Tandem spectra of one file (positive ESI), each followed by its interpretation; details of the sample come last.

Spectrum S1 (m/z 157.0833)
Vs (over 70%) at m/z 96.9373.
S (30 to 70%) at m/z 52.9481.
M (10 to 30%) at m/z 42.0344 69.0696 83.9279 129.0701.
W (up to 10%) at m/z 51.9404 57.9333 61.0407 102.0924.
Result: Likely inorganic or metal-containing ion.

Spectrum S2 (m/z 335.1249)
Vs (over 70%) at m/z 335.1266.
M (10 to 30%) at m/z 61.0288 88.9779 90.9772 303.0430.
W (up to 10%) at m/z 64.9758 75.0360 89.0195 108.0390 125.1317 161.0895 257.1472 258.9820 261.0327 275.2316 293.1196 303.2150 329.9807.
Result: Small ions: 125.1317 C9H17+, 61.0288 C2H5O2+.

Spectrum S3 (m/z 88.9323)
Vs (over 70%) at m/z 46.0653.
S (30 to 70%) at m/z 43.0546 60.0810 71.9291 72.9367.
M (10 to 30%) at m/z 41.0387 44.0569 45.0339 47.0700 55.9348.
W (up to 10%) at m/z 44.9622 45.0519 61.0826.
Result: Probably not a sample metabolite as such: iron adduct ion, FeHO2+.

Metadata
Organism or sample type: Homo sapiens
Mass spectrometer: 6545 Q-TOF LC/MS
Title: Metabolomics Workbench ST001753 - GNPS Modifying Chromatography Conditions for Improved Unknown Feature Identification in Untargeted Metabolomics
